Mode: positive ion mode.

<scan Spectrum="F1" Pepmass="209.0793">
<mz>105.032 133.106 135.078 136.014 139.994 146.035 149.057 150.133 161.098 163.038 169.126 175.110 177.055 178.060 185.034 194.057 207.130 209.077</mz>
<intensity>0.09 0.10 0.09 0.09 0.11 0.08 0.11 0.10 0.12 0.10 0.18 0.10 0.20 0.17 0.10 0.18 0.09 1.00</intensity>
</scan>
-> Best ion formula, uncertain: C11H13O4+. A better scan would help confirm this. RT = 132 s

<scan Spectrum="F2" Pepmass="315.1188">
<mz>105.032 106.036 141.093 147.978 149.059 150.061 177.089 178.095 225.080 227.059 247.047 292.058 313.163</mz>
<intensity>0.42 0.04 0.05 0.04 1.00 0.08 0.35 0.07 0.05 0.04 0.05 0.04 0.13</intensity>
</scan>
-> [M+H]+ of C18H18O5, probably Diethylene glycol dibenzoate, O=C(OCCOCCOC(=O)c1ccccc1)c1ccccc1. Confidence 0.85. RT = 97 s.
Peak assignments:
  105.032: C7H5O+ benzoyl
  149.059: C9H9O2+ (*CCOC(=O)c1ccccc1)
  177.089: C11H13O2+
Ranked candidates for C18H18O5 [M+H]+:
  Diethylene glycol dibenzoate, O=C(OCCOCCOC(=O)c1ccccc1)c1ccccc1, p=0.85
  something else, p=0.15

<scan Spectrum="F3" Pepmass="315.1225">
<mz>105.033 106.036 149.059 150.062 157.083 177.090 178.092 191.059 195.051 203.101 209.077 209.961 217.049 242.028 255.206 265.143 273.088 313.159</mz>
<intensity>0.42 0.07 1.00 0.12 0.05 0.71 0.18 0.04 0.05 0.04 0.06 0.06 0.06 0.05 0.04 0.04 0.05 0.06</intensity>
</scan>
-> [M+H]+ of C18H18O5, probably Diethylene glycol dibenzoate, O=C(OCCOCCOC(=O)c1ccccc1)c1ccccc1. Confidence 0.85. RT = 50 s.
Peak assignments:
  105.033: C7H5O+ benzoyl
  149.059: C9H9O2+ (*CCOC(=O)c1ccccc1)
  157.083: C8H13O3+
  177.090: C11H13O2+
  209.077: C11H13O4+ (*OCCOCCOC(=O)c1ccccc1)
  217.049: C12H9O4+
Ranked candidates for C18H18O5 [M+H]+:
  Diethylene glycol dibenzoate, O=C(OCCOCCOC(=O)c1ccccc1)c1ccccc1, p=0.85
  something else, p=0.15

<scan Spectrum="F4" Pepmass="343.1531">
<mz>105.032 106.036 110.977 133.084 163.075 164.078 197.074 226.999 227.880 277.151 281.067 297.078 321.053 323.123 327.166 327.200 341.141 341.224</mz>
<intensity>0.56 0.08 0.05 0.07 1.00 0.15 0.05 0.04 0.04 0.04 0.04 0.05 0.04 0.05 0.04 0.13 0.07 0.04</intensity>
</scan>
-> [M+H]+ of C20H22O5; a weak lead is Di(propylene glycol) dibenzoate, CC(COCC(C)OC(=O)c1ccccc1)OC(=O)c1ccccc1 or something close to it. A better scan would help confirm this. Confidence 0.62. RT = 137 s.
Peak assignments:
  105.032: C7H5O+
  163.075: C10H11O2+
Ranked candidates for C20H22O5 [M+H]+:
  Di(propylene glycol) dibenzoate, CC(COCC(C)OC(=O)c1ccccc1)OC(=O)c1ccccc1, p=0.38
  2-(2-benzoyloxypropoxy)propyl benzoate, CC(COC(=O)c1ccccc1)OCC(C)OC(=O)c1ccccc1, p=0.06
  3-(3-benzoyloxypropoxy)propyl benzoate, O=C(OCCCOCCCOC(=O)c1ccccc1)c1ccccc1, p=0.06
  something else, p=0.50

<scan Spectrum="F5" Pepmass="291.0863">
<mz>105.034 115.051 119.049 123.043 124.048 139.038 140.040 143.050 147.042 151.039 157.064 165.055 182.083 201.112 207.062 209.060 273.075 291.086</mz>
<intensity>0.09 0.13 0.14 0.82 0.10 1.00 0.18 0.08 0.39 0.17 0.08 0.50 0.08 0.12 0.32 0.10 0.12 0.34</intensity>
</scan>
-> [M+H]+ of C15H14O6, probably epicatechin, Oc1cc(O)c2c(c1)OC(c1ccc(O)c(O)c1)C(O)C2. Likely class: Flavonoids. Confidence 0.77. RT = 105 s.
Peak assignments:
  105.034: C7H5O+
  119.049: C8H7O+
  123.043: C7H7O2+
  139.038: C7H7O3+
  147.042: C9H7O2+
  151.039: C8H7O3+
  157.064: C11H9O+
  165.055: C9H9O3+
  207.062: C11H11O4+
  209.060: C14H9O2+
  273.075: C15H13O5+
  291.086: precursor
Ranked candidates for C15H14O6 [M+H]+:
  epicatechin, Oc1cc(O)c2c(c1)OC(c1ccc(O)c(O)c1)C(O)C2, p=0.77
  something else, p=0.23

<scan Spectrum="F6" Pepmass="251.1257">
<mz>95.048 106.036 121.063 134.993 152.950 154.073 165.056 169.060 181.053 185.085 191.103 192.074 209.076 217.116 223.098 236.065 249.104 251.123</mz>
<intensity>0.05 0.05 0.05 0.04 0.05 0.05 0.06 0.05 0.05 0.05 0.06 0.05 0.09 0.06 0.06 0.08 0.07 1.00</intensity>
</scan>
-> Best ion formula, uncertain: C12H20NaO4+. A better scan would help confirm this. RT = 130 s

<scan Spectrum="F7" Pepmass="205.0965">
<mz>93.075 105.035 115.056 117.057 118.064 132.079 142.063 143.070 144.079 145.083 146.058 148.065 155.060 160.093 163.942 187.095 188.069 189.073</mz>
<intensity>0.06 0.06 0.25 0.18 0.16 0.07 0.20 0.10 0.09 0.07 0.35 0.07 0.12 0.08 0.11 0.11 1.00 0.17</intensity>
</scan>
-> Likely formula C11H12N2O2 ([M+H]+, ion C11H13N2O2+). Likely class: Indoles and derivatives. Confidence 0.83. RT = 48 s.
Peak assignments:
  118.064: C8H8N+
  132.079: C9H10N+
  142.063: C10H8N+
  144.079: C10H10N+
  146.058: C9H8NO+
  155.060: C10H7N2+
  188.069: C11H10NO2+
Ranked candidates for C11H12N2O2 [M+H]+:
  Tryptophan, NC(Cc1c[nH]c2ccccc12)C(=O)O, p=0.34
  something else, p=0.66

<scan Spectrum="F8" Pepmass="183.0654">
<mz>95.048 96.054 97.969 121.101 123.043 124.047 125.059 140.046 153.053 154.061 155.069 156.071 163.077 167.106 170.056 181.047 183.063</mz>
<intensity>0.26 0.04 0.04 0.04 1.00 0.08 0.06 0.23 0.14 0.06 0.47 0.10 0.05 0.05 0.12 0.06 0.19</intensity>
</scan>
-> Tentatively Syringaldehyde, COc1cc(C=O)cc(OC)c1O (C9H10O4, [M+H]+). Confidence 0.68. RT = 154 s.
Peak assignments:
  95.048: C6H7O+
  123.043: C7H7O2+
  125.059: C7H9O2+
  153.053: C8H9O3+
  155.069: C8H11O3+
  183.063: precursor
Ranked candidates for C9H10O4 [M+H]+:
  Syringaldehyde, COc1cc(C=O)cc(OC)c1O, p=0.68
  something else, p=0.32

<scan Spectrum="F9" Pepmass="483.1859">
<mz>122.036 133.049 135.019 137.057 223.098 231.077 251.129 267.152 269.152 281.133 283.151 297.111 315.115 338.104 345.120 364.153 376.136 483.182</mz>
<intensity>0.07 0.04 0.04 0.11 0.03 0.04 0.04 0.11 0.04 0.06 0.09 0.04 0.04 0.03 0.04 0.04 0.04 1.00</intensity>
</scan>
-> Best ion formula, uncertain: C21H32NaO11+. Another ion of the same compound would help confirm this. Confidence 0.68. RT = 150 s.
Peak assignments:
  133.049: C5H9O4+
  137.057: C6H10NaO2+
  223.098: C12H15O4+
  251.129: C14H19O4+
  281.133: C13H22NaO5+
  297.111: C18H17O4+
  483.182: precursor

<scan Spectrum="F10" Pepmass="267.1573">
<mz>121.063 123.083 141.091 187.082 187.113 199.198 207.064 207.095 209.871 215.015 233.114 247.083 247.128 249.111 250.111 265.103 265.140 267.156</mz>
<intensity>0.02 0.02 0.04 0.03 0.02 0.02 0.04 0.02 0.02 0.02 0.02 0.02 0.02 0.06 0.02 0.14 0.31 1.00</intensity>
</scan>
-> Best ion formula, uncertain: C15H23O4+. A better scan would help confirm this. RT = 164 s

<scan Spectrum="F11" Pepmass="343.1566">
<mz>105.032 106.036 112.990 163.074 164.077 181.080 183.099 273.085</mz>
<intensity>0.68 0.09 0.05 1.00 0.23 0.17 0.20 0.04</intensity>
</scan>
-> Tentatively Di(propylene glycol) dibenzoate, CC(COCC(C)OC(=O)c1ccccc1)OC(=O)c1ccccc1 (C20H22O5, [M+H]+). Confidence 0.57. RT = 92 s.
Peak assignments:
  105.032: C7H5O+
  163.074: C10H11O2+
  183.099: C10H15O3+
Ranked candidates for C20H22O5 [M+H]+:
  Di(propylene glycol) dibenzoate, CC(COCC(C)OC(=O)c1ccccc1)OC(=O)c1ccccc1, p=0.57
  2-(2-benzoyloxypropoxy)propyl benzoate, CC(COC(=O)c1ccccc1)OCC(C)OC(=O)c1ccccc1, p=0.20
  3-(3-benzoyloxypropoxy)propyl benzoate, O=C(OCCCOCCCOC(=O)c1ccccc1)c1ccccc1, p=0.06
  2-(1-benzoyloxypropan-2-yloxy)propyl benzoate, CC(COC(=O)c1ccccc1)OC(C)COC(=O)c1ccccc1, p=0.06
  something else, p=0.11

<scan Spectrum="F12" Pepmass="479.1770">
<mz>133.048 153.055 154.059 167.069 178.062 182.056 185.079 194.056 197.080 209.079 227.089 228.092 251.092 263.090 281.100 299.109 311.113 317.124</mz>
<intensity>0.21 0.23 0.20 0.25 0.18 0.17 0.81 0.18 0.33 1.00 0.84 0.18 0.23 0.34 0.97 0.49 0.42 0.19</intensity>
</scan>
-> Likely Kelampayoside A, COc1cc(OC2OC(COC3OCC(O)(CO)C3O)C(O)C(O)C2O)cc(OC)c1OC or a close isomer (C20H30O13, [M+H]+). Confidence 0.86. RT = 130 s.
Peak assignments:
  133.048: C5H9O4+
  153.055: C8H9O3+
  167.069: C9H11O3+
  185.079: C9H13O4+
  197.080: C10H13O4+
  209.079: C11H13O4+
  227.089: C11H15O5+
  251.092: C13H15O5+
  263.090: C14H15O5+
  281.100: C14H17O6+
  299.109: C14H19O7+
  311.113: C15H19O7+
  317.124: C14H21O8+
Ranked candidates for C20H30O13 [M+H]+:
  Kelampayoside A, COc1cc(OC2OC(COC3OCC(O)(CO)C3O)C(O)C(O)C2O)cc(OC)c1OC, p=0.24
  COc1cc(OC2OC(COC3OCC(O)C(O)C3O)C(O)C(O)C2O)cc(OC)c1OC, p=0.03
  something else, p=0.73

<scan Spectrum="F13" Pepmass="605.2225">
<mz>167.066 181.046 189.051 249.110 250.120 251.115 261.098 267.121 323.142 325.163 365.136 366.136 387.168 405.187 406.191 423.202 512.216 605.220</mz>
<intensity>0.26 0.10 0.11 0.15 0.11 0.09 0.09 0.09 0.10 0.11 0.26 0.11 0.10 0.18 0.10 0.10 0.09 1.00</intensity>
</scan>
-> [M+Na]+ of C28H38O13; a weak lead is Lyoniresinol 9'-glucoside, COc1cc(C2c3c(cc(OC)c(O)c3OC)CC(CO)C2COC2OC(CO)C(O)C(O)C2O)cc(OC)c1O or something close to it. A better scan would help confirm this. Confidence 0.53. RT = 160 s.
Peak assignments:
  167.066: C7H12NaO3+
  181.046: C7H10NaO4+
  189.051: C9H10NaO3+
  261.098: C11H17O7+
  423.202: C22H31O8+
  605.220: precursor
Ranked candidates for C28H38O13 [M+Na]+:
  Lyoniresinol 9'-glucoside, COc1cc(C2c3c(cc(OC)c(O)c3OC)CC(CO)C2COC2OC(CO)C(O)C(O)C2O)cc(OC)c1O, p=0.53
  something else, p=0.47

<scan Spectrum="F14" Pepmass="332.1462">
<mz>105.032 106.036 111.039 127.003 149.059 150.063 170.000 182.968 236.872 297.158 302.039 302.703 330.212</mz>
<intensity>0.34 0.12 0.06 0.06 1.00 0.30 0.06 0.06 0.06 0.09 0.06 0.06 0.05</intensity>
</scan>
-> [M+NH4]+ of C18H18O5, probably Diethylene glycol dibenzoate, O=C(OCCOCCOC(=O)c1ccccc1)c1ccccc1. A better scan would help confirm this. Confidence 0.80. RT = 92 s.
Peak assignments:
  105.032: C7H5O+ benzoyl
  127.003: C5H3O4+
  149.059: C9H9O2+ (*CCOC(=O)c1ccccc1)
Ranked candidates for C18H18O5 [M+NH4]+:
  Diethylene glycol dibenzoate, O=C(OCCOCCOC(=O)c1ccccc1)c1ccccc1, p=0.80
  something else, p=0.20

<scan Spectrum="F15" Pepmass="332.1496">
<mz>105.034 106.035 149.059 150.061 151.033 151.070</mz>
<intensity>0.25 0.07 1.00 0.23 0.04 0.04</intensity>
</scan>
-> [M+NH4]+ of C18H18O5, probably Diethylene glycol dibenzoate, O=C(OCCOCCOC(=O)c1ccccc1)c1ccccc1. A better scan would help confirm this. Confidence 0.76. RT = 51 s.
Peak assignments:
  105.034: C7H5O+ benzoyl
  149.059: C9H9O2+ (*CCOC(=O)c1ccccc1)
Ranked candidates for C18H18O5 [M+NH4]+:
  Diethylene glycol dibenzoate, O=C(OCCOCCOC(=O)c1ccccc1)c1ccccc1, p=0.76
  something else, p=0.24

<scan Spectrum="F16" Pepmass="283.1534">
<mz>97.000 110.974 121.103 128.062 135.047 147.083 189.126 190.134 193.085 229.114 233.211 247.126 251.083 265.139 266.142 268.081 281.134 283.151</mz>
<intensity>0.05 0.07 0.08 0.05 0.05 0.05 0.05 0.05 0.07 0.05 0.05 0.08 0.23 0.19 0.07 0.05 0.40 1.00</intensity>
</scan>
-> Best ion formula, uncertain: C15H23O5+. A better scan would help confirm this. RT = 148 s

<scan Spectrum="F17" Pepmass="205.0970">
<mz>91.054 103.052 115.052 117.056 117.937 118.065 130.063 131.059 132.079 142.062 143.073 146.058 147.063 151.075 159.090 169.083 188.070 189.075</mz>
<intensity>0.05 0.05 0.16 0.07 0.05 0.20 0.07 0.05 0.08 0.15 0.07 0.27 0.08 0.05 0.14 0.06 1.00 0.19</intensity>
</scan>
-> [M+H]+ of C11H12N2O2, probably Tryptophan, NC(Cc1c[nH]c2ccccc12)C(=O)O. Likely class: Indoles and derivatives. Confidence 0.89. RT = 47 s.
Peak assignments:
  91.054: C7H7+
  115.052: C9H7+
  118.065: C8H8N+ (*c1c[nH]c2ccccc12)
  130.063: C9H8N+ indolylmethyl (quinolinium)
  131.059: C8H7N2+
  132.079: C9H10N+ (*Cc1c[nH]c2ccccc12)
  146.058: C9H8NO+
  151.075: C9H11O2+
  159.090: C10H11N2+ tryptophan immonium
  188.070: C11H10NO2+
Ranked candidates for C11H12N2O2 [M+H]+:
  Tryptophan, NC(Cc1c[nH]c2ccccc12)C(=O)O, p=0.89
  something else, p=0.11

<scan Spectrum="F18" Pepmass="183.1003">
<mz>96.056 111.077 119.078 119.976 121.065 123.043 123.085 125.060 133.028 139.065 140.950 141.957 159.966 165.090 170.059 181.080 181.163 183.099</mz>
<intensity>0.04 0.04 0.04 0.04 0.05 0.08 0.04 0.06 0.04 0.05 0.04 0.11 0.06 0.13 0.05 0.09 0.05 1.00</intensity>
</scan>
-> Best ion formula, uncertain: C10H15O3+. A better scan would help confirm this. RT = 69 s

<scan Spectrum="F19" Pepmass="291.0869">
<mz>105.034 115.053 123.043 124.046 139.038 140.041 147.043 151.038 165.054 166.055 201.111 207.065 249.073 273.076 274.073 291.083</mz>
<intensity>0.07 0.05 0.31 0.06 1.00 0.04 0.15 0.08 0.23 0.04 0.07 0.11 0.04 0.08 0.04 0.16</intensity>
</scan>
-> [M+H]+ of C15H14O6, probably epicatechin, Oc1cc(O)c2c(c1)OC(c1ccc(O)c(O)c1)C(O)C2. Confidence 0.81. RT = 106 s.
Peak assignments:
  105.034: C7H5O+
  115.053: C9H7+
  123.043: C7H7O2+
  139.038: C7H7O3+
  147.043: C9H7O2+
  151.038: C8H7O3+
  165.054: C9H9O3+
  207.065: C11H11O4+
  249.073: C13H13O5+
  273.076: C15H13O5+
  291.083: precursor
Ranked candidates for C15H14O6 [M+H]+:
  epicatechin, Oc1cc(O)c2c(c1)OC(c1ccc(O)c(O)c1)C(O)C2, p=0.81
  something else, p=0.19

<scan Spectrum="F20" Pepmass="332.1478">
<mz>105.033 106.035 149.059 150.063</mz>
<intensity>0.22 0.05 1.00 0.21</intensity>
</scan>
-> [M+NH4]+ of C18H18O5; a weak lead is Diethylene glycol dibenzoate, O=C(OCCOCCOC(=O)c1ccccc1)c1ccccc1 or something close to it. Confidence 0.56. RT = 55 s.
Peak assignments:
  105.033: C7H5O+
  149.059: C9H9O2+
Ranked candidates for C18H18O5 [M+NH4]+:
  Diethylene glycol dibenzoate, O=C(OCCOCCOC(=O)c1ccccc1)c1ccccc1, p=0.46
  something else, p=0.54

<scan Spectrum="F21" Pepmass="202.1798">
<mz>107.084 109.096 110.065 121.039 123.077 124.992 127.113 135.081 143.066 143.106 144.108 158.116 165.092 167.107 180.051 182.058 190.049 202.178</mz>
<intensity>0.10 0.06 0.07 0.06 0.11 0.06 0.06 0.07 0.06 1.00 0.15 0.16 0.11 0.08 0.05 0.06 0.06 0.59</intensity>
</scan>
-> Best ion formula, uncertain: C11H24NO2+. Confidence 0.81. RT = 154 s.
Peak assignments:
  107.084: C8H11+
  127.113: C8H15O+
  143.106: C8H15O2+
  158.116: C8H16NO2+
  202.178: precursor
Ranked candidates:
  Hexanoylcholine, CCCCCC(=O)OCC[N+](C)(C)C as [M]+, p=0.04
  Allyl octanoate, C=CCOC(=O)CCCCCCC as [M+NH4]+, p=0.04
  CC(C)CCC(=O)OCC[N+](C)(C)C as [M]+ (in silico), p=0.03
  something else, p=0.89

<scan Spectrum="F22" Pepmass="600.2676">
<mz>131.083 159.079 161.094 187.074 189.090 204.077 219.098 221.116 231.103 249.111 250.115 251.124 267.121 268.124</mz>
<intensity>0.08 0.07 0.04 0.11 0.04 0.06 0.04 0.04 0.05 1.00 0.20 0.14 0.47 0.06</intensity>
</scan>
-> [M+NH4]+ of C28H38O13; a weak lead is Lyoniresinol 9'-glucoside, COc1cc(C2c3c(cc(OC)c(O)c3OC)CC(CO)C2COC2OC(CO)C(O)C(O)C2O)cc(OC)c1O or something close to it. Likely class: Lignan glycosides. Confidence 0.55. RT = 159 s.
Peak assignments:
  131.083: C10H11+
  159.079: C11H11O+
  161.094: C11H13O+
  187.074: C12H11O2+
  189.090: C12H13O2+
  219.098: C13H15O3+
  221.116: C13H17O3+
  249.111: C14H17O4+
  251.124: C14H19O4+
  267.121: C14H19O5+
Ranked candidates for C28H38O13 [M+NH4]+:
  Lyoniresinol 9'-glucoside, COc1cc(C2c3c(cc(OC)c(O)c3OC)CC(CO)C2COC2OC(CO)C(O)C(O)C2O)cc(OC)c1O, p=0.55
  Lyoniresinol 9-glucoside, COc1cc(C2c3c(cc(OC)c(O)c3OC)CC(COC3OC(CO)C(O)C(O)C3O)C2CO)cc(OC)c1O, p=0.17
  something else, p=0.28

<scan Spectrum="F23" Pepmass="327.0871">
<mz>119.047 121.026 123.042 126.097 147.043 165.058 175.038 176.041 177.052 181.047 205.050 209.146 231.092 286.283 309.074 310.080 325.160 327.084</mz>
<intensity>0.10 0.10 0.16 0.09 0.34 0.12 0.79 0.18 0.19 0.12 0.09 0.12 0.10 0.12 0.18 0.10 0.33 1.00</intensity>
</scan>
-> Best ion formula, uncertain: C18H15O6+. Confidence 0.65. RT = 154 s.
Peak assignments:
  119.047: C8H7O+
  121.026: C7H5O2+
  123.042: C7H7O2+
  147.043: C9H7O2+
  175.038: C10H7O3+
  177.052: C10H9O3+
  181.047: C9H9O4+
  205.050: C11H9O4+
  309.074: C18H13O5+
  327.084: precursor

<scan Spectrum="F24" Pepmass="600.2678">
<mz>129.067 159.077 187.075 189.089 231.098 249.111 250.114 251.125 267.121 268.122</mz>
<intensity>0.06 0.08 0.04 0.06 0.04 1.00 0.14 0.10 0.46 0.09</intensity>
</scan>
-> [M+NH4]+ of C28H38O13; a weak lead is Lyoniresinol 9'-glucoside, COc1cc(C2c3c(cc(OC)c(O)c3OC)CC(CO)C2COC2OC(CO)C(O)C(O)C2O)cc(OC)c1O or something close to it. Likely class: Lignan glycosides. Confidence 0.55. RT = 158 s.
Peak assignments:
  129.067: C10H9+
  187.075: C12H11O2+
  189.089: C12H13O2+
  231.098: C14H15O3+
  249.111: C14H17O4+
  251.125: C14H19O4+
  267.121: C14H19O5+
Ranked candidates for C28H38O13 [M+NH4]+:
  Lyoniresinol 9'-glucoside, COc1cc(C2c3c(cc(OC)c(O)c3OC)CC(CO)C2COC2OC(CO)C(O)C(O)C2O)cc(OC)c1O, p=0.55
  Lyoniresinol 9-glucoside, COc1cc(C2c3c(cc(OC)c(O)c3OC)CC(COC3OC(CO)C(O)C(O)C3O)C2CO)cc(OC)c1O, p=0.17
  something else, p=0.28

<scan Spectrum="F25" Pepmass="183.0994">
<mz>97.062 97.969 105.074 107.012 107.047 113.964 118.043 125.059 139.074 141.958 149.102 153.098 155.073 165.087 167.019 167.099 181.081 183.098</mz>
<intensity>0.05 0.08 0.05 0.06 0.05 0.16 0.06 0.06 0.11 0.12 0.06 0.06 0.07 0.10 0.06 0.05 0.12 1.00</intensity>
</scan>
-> Best ion formula, uncertain: C10H15O3+. A better scan would help confirm this. RT = 67 s

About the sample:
Sample origin: Homo sapiens
Instrument: maXis
Study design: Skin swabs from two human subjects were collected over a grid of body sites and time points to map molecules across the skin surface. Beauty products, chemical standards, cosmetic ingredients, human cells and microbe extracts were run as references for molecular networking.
Material: skin swab
Study: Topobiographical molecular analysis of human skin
